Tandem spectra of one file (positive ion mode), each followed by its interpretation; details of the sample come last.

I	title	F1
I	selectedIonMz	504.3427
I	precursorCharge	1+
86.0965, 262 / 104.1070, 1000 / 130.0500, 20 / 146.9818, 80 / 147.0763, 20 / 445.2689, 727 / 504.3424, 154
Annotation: A weak lead: LPC O-16:0, C24H52NO6P, [M+Na]+. RT = 6.5 min.
Peaks:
- 504.3424 C24H52NNaO6P+ precursor
- 445.2689 C21H43NaO6P+ (loss of C3H9N)
- 146.9818 C2H5NaO4P+
- 104.1070 C5H14NO+
- 86.0965 C5H12N+

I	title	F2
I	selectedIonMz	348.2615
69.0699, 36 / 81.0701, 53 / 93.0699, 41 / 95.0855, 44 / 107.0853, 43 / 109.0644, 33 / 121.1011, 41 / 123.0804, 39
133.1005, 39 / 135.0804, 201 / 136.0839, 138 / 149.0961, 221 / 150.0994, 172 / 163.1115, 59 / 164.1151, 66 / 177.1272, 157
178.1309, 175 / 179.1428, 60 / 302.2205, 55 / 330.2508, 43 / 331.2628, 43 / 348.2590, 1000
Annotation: Ion formula C22H35O3+; adduct and structure open. The selected precursor is its M+1 isotope peak. RT = 6.5 min

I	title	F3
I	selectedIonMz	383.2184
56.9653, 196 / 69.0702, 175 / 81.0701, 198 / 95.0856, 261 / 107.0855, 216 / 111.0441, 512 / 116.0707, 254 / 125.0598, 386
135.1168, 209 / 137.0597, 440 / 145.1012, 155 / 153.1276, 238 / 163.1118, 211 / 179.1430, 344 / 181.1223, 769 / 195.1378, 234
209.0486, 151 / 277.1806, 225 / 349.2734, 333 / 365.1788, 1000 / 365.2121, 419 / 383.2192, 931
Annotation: Ion formula probably C22H32NaO4+. A better scan would help confirm this. RT = 6.5 min.
Peaks:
- 383.2192 C22H32NaO4+ precursor
- 277.1806 C17H25O3+
- 195.1378 C12H19O2+
- 181.1223 C11H17O2+
- 179.1430 C12H19O+
- 163.1118 C11H15O+
- 153.1276 C10H17O+
- 145.1012 C11H13+
- 137.0597 C8H9O2+
- 135.1168 C10H15+
- 125.0598 C7H9O2+
- 111.0441 C6H7O2+
- 107.0855 C8H11+
- 95.0856 C7H11+
- 81.0701 C6H9+
- 69.0702 C5H9+

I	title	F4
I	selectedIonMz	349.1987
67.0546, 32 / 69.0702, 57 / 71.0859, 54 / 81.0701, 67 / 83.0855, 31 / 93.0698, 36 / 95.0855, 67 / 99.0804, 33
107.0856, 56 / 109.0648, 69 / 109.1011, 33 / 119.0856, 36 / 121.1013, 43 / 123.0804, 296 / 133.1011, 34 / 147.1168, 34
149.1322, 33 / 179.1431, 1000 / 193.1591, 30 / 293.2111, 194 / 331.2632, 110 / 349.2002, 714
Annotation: C18H30NaO5+; most likely C18H30O5 as [M+Na]+. No structure assigned. RT = 6.5 min.
Peaks:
- 349.2002 C18H30NaO5+ precursor
- 179.1431 C12H19O+
- 123.0804 C8H11O+
- 121.1013 C9H13+
- 109.0648 C7H9O+
- 107.0856 C8H11+
- 95.0855 C7H11+
- 81.0701 C6H9+
- 71.0859 C5H11+
- 69.0702 C5H9+

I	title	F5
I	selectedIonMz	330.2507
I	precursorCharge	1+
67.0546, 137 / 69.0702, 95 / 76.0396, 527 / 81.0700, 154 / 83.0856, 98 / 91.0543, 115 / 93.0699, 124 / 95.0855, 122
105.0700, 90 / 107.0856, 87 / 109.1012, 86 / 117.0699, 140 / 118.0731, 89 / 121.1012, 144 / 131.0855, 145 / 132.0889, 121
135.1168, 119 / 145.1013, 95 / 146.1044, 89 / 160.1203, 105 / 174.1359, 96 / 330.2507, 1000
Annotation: Ion formula C22H33O2+; adduct and structure open. The selected precursor is its M+1 isotope peak. RT = 6.5 min

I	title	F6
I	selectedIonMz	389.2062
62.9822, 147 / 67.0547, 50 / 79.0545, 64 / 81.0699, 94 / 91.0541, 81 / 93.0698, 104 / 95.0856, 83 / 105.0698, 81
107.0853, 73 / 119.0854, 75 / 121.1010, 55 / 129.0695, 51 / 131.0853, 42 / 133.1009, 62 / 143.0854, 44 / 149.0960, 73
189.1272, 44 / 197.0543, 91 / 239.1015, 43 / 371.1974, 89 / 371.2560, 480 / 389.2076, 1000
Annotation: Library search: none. Formula: undetermined. By mass alone: 149.0960 C10H13O+, 143.0854 C11H11+, 133.1009 C10H13+, 131.0853 C10H11+, 129.0695 C10H9+, 121.1010 C9H13+, 119.0854 C9H11+, 107.0853 C8H11+, 105.0698 C8H9+, 95.0856 C7H11+, 93.0698 C7H9+, 91.0541 C7H7+, 81.0699 C6H9+, 79.0545 C6H7+, 67.0547 C5H7+. RT = 6.5 min

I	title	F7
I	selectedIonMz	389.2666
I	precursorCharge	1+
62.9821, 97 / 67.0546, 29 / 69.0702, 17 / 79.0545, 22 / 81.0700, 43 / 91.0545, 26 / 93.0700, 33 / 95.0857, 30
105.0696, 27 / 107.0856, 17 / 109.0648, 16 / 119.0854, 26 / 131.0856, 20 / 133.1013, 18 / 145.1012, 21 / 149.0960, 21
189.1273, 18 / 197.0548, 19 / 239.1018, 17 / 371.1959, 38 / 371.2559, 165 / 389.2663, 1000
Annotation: Ion formula probably C22H38NaO4+. RT = 6.5 min.
Peaks:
- 389.2663 C22H38NaO4+ precursor
- 371.2559 C22H36NaO3+ (loss of H2O)
- 189.1273 C13H17O+
- 149.0960 C10H13O+
- 145.1012 C11H13+
- 133.1013 C10H13+
- 131.0856 C10H11+
- 119.0854 C9H11+
- 109.0648 C7H9O+
- 107.0856 C8H11+
- 105.0696 C8H9+
- 95.0857 C7H11+
- 93.0700 C7H9+
- 91.0545 C7H7+
- 81.0700 C6H9+
- 79.0545 C6H7+
- 69.0702 C5H9+
- 67.0546 C5H7+

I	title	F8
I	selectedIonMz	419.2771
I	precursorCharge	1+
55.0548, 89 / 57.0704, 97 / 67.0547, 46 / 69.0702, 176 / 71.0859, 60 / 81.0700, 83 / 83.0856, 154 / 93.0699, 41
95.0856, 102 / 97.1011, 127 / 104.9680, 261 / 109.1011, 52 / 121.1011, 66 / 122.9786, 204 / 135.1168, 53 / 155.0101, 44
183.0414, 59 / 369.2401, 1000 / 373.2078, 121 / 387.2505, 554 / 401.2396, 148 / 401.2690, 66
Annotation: C23H40NaO5+; most likely C23H40O5 as [M+Na]+. No structure assigned. Class: Fatty Acyls. A better scan would help confirm this. RT = 6.6 min.
Peaks:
- 387.2505 C22H36NaO4+ (loss of CH4O)
- 135.1168 C10H15+
- 121.1011 C9H13+
- 109.1011 C8H13+
- 97.1011 C7H13+
- 95.0856 C7H11+
- 93.0699 C7H9+
- 83.0856 C6H11+
- 81.0700 C6H9+
- 71.0859 C5H11+
- 69.0702 C5H9+
- 67.0547 C5H7+
- 57.0704 C4H9+
- 55.0548 C4H7+

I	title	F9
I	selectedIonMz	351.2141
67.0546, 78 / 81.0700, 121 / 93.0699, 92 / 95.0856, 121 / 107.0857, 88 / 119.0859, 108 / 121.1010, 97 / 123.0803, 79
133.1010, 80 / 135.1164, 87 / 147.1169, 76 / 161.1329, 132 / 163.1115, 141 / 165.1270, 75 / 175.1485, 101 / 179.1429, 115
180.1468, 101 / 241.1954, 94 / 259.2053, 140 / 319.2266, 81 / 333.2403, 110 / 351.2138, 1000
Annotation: Ion formula probably C18H32NaO5+. Another ion of the same compound would help confirm this. RT = 6.6 min.
Peaks:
- 351.2138 C18H32NaO5+ precursor
- 259.2053 C18H27O+ (loss of H5NaO4)
- 179.1429 C12H19O+
- 175.1485 C13H19+
- 165.1270 C11H17O+
- 163.1115 C11H15O+
- 161.1329 C12H17+
- 147.1169 C11H15+
- 135.1164 C10H15+
- 133.1010 C10H13+
- 123.0803 C8H11O+
- 121.1010 C9H13+
- 119.0859 C9H11+
- 107.0857 C8H11+
- 95.0856 C7H11+
- 93.0699 C7H9+
- 81.0700 C6H9+
- 67.0546 C5H7+

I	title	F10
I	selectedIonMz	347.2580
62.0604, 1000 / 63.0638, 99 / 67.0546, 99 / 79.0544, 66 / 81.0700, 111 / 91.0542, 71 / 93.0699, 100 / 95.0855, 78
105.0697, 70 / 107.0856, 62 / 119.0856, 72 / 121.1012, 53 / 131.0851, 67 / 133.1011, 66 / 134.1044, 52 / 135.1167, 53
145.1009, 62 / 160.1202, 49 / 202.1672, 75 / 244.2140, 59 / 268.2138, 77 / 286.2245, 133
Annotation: Ion formula probably C22H35O3+. Much of the strong signal is not assigned to this ion. RT = 6.6 min

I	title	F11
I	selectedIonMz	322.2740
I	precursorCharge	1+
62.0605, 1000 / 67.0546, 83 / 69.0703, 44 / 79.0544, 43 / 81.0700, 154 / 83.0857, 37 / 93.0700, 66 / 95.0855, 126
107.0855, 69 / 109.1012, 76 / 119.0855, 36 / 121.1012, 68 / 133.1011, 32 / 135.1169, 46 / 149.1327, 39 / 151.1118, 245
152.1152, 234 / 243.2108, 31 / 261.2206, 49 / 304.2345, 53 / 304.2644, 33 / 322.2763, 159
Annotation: A weak lead: NAE 18:3, C20H35NO2, [M+H]+. RT = 6.6 min.
Peaks:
- 322.2763 C20H36NO2+ precursor
- 261.2206 C18H29O+ (loss of C2H7NO)
- 151.1118 C10H15O+
- 135.1169 C10H15+
- 121.1012 C9H13+
- 109.1012 C8H13+
- 107.0855 C8H11+
- 95.0855 C7H11+
- 93.0700 C7H9+
- 81.0700 C6H9+
- 79.0544 C6H7+
- 69.0703 C5H9+
- 67.0546 C5H7+
- 62.0605 C2H8NO+

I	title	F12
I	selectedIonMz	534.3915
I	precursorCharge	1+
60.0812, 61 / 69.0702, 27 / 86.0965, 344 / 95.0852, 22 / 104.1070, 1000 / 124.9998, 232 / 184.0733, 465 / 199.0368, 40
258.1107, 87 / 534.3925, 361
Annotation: C28H57NO6P+; most likely C28H56NO6P as [M+H]+. No structure assigned. Class: Glycerophospholipids. RT = 6.6 min.
Peaks:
- 534.3925 C28H57NO6P+ precursor
- 258.1107 C8H21NO6P+
- 199.0368 C5H12O6P+
- 184.0733 C5H15NO4P+
- 124.9998 C2H6O4P+
- 104.1070 C5H14NO+
- 86.0965 C5H12N+
- 60.0812 C3H10N+

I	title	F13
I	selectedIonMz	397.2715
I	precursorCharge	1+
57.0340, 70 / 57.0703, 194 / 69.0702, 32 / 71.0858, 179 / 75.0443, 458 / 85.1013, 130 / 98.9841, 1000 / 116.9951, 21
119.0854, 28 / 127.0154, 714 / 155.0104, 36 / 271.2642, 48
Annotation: Probably LPA O-16:0, C19H41O6P, as [M+H]+. RT = 6.7 min.
Peaks:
- 127.0154 C2H8O4P+
- 98.9841 H4O4P+
- 85.1013 C6H13+
- 75.0443 C3H7O2+
- 71.0858 C5H11+
- 57.0703 C4H9+
- 57.0340 C3H5O+

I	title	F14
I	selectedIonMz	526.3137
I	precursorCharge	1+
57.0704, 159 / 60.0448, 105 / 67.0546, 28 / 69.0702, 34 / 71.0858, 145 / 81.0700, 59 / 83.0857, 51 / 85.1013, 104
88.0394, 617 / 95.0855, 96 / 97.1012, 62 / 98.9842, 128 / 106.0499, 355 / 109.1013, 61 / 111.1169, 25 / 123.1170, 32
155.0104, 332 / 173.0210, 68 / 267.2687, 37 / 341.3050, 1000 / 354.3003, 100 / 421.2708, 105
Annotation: A weak lead: LPS 18:0, C24H48NO9P, [M+H]+. RT = 6.8 min.
Peaks:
- 421.2708 C21H42O6P+
- 354.3003 C21H40NO3+
- 341.3050 C21H41O3+
- 173.0210 C3H10O6P+
- 155.0104 C3H8O5P+
- 109.1013 C8H13+
- 106.0499 C3H8NO3+
- 98.9842 H4O4P+
- 97.1012 C7H13+
- 95.0855 C7H11+
- 88.0394 C3H6NO2+
- 85.1013 C6H13+
- 83.0857 C6H11+
- 81.0700 C6H9+
- 71.0858 C5H11+
- 60.0448 C2H6NO+
- 57.0704 C4H9+

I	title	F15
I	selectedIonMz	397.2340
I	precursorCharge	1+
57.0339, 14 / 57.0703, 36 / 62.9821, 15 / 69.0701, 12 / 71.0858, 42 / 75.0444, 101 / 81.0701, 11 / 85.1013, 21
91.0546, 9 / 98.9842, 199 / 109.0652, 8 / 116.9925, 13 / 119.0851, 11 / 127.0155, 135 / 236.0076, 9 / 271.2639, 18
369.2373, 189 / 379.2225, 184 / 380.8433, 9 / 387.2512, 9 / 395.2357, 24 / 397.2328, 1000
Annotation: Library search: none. Formula: undetermined. Mass differences fit H2O to 379.2225. By mass alone: 119.0851 C9H11+, 85.1013 C6H13+, 81.0701 C6H9+, 75.0444 C3H7O2+, 71.0858 C5H11+, 69.0701 C5H9+, 57.0703 C4H9+, 57.0339 C3H5O+. RT = 6.8 min

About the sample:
Source given for the study: environmental samples
Acquired on: Q Exactive
This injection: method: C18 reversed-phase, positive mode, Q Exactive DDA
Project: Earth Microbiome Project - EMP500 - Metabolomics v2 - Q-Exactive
